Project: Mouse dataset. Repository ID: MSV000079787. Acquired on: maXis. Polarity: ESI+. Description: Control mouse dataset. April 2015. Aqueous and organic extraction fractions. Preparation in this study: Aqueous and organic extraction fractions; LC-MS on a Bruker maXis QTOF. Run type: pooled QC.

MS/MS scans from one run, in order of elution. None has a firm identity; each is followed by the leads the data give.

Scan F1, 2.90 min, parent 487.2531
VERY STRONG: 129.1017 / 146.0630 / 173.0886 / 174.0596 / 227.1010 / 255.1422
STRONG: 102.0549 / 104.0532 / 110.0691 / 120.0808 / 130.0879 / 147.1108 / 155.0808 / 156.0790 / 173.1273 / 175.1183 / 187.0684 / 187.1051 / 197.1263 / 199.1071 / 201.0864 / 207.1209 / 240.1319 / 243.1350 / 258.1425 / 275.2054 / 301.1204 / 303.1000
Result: Small ions: 120.0808 C8H10N+, 102.0549 C4H8NO2+. Often a marker: 120.0808 (phenylalanine immonium); isomers are possible.

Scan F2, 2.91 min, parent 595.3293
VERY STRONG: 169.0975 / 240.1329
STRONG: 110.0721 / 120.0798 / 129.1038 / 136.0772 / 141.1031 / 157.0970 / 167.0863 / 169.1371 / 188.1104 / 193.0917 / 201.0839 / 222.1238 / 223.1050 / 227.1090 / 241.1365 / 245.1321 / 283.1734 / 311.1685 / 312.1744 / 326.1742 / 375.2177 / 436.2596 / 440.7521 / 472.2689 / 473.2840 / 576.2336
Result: Small ions: 141.1031 C7H13N2O+.

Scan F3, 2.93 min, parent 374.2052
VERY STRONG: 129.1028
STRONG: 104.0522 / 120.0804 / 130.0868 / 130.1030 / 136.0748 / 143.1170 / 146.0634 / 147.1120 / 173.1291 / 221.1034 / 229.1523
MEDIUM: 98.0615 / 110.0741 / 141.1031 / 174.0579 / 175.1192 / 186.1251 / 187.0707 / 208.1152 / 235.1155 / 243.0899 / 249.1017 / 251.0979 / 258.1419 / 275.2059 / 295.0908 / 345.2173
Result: Small ions: 147.1120 C6H15N2O2+, 141.1031 C7H13N2O+.

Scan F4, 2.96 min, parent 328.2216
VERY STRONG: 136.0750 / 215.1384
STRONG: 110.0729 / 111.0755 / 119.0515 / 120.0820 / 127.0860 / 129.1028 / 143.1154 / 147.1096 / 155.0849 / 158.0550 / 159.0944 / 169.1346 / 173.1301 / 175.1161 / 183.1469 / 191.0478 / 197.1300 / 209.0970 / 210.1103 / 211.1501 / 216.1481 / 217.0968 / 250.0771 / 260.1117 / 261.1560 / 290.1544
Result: Ion formula probably C16H30N3O4+. A better scan would help confirm this.

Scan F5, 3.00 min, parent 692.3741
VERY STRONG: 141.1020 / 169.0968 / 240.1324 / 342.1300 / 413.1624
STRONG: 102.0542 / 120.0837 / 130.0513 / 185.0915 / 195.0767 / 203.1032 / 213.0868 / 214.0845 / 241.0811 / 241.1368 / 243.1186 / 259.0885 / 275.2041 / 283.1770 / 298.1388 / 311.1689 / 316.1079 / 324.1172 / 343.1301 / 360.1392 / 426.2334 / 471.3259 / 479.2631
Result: Small ions: 102.0542 C4H8NO2+.

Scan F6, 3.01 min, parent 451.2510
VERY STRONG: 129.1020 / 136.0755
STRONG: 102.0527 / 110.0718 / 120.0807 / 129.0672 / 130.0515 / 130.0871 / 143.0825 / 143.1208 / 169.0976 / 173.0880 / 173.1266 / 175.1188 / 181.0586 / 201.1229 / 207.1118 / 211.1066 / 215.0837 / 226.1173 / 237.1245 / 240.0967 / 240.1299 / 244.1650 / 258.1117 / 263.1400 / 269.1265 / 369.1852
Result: Small ions: 130.0871 C6H12NO2+, 120.0807 C8H10N+. Often a marker: 120.0807 (phenylalanine immonium); isomers are possible.

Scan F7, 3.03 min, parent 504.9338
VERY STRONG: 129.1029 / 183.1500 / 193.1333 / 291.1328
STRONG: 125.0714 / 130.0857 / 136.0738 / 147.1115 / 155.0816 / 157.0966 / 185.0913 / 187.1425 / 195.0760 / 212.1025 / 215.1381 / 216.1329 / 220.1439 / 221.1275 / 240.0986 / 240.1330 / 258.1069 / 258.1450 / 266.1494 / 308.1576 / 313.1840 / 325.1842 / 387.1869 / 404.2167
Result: Small ions: 147.1115 C6H15N2O2+.

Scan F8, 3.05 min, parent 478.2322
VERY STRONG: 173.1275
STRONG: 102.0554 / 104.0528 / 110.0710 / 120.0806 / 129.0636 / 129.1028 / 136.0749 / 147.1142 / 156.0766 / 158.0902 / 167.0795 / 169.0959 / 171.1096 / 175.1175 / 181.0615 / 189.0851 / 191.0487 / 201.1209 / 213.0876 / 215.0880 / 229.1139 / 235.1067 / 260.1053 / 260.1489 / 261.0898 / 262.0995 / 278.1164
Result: Small ions: 120.0806 C8H10N+, 102.0554 C4H8NO2+. Often a marker: 120.0806 (phenylalanine immonium); isomers are possible.

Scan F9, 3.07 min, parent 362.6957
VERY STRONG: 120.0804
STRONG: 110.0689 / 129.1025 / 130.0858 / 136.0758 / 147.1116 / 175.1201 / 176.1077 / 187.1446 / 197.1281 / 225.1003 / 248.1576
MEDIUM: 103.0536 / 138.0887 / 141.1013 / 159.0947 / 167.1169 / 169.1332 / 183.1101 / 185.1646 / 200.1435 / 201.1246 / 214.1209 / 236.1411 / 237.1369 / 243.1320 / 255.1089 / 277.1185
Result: Small ions: 147.1116 C6H15N2O2+, 120.0804 C8H10N+. Often a marker: 120.0804 (phenylalanine immonium); isomers are possible.

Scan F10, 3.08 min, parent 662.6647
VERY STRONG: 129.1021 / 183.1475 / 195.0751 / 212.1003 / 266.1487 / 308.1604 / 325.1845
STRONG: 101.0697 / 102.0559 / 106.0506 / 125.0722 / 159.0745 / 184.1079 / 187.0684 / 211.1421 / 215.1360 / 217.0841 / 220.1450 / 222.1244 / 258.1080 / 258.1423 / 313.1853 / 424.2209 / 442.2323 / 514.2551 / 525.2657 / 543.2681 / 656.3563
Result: Small ions: 125.0722 C6H9N2O+, 102.0559 C4H8NO2+, 101.0697 C4H9N2O+.

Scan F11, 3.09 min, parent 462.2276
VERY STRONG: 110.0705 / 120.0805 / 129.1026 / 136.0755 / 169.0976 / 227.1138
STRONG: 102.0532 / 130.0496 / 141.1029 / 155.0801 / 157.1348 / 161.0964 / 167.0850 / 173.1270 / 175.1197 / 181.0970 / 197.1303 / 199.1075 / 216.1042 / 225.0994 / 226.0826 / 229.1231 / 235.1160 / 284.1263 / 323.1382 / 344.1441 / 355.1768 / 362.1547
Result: Small ions: 157.1348 C8H17N2O+, 130.0496 C5H8NO3+, 120.0805 C8H10N+. Often a marker: 120.0805 (phenylalanine immonium); isomers are possible.

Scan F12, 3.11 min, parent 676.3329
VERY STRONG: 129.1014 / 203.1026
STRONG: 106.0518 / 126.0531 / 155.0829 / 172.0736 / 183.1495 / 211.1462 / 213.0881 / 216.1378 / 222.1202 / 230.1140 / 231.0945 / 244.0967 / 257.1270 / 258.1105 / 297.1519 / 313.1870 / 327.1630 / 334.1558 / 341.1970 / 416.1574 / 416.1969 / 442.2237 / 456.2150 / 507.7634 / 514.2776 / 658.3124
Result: Precursor loses C6H10O5 to 514.2776.

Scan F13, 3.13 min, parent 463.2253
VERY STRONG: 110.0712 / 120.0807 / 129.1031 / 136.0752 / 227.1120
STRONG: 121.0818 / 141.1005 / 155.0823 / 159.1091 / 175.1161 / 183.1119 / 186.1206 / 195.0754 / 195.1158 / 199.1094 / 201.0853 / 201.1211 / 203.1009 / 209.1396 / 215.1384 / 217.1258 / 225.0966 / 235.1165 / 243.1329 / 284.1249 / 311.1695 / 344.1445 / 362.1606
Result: Small ions: 120.0807 C8H10N+. Often a marker: 120.0807 (phenylalanine immonium); isomers are possible.

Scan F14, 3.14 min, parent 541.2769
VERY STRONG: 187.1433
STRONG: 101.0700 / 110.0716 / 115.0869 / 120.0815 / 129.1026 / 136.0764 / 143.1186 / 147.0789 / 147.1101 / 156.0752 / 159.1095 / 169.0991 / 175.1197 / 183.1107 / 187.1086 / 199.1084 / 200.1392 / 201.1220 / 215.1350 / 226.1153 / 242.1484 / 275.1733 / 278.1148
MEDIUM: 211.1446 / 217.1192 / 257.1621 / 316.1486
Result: Small ions: 120.0815 C8H10N+, 115.0869 C5H11N2O+, 101.0700 C4H9N2O+. Often a marker: 120.0815 (phenylalanine immonium); isomers are possible.

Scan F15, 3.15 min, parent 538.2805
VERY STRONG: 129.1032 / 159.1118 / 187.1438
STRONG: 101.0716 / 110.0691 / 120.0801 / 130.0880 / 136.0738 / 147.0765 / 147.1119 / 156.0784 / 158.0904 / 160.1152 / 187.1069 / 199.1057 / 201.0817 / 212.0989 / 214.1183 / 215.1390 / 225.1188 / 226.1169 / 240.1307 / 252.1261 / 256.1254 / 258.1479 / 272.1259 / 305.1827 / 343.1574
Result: Small ions: 147.1119 C6H15N2O2+, 101.0716 C4H9N2O+.

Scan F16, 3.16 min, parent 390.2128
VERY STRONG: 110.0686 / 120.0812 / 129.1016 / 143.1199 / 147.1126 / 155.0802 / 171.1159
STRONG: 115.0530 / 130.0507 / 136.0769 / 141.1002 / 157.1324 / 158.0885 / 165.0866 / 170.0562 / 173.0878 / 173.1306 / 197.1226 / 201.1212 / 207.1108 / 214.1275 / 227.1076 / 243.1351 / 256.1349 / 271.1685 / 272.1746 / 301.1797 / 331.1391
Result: Precursor loses C3H9N to 331.1391. Small ions: 136.0769 C8H10NO+, 120.0812 C8H10N+. Often a marker: 136.0769 (tyrosine immonium), 120.0812 (phenylalanine immonium); isomers are possible.

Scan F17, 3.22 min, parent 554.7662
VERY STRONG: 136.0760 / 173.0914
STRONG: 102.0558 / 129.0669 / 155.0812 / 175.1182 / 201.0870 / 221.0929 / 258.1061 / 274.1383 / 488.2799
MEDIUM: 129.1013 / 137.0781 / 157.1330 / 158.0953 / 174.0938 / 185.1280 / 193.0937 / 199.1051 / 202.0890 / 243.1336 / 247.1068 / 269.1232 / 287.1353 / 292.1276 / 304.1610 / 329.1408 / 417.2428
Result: Small ions: 102.0558 C4H8NO2+.

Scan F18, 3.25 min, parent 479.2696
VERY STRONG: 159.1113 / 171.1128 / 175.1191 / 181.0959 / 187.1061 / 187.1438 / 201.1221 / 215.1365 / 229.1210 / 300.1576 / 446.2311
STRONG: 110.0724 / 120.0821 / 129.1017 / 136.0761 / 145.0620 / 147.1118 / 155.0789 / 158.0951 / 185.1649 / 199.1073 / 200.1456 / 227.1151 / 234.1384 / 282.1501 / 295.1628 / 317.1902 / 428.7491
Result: Small ions: 147.1118 C6H15N2O2+.

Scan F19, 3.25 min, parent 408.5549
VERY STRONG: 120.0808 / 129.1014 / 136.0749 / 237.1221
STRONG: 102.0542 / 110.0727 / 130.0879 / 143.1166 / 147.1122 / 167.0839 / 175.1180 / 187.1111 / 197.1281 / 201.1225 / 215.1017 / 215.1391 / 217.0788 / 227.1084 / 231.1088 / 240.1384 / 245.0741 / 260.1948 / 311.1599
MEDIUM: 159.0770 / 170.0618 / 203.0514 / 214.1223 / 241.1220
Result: Small ions: 147.1122 C6H15N2O2+, 120.0808 C8H10N+, 102.0542 C4H8NO2+. Often a marker: 120.0808 (phenylalanine immonium); isomers are possible.
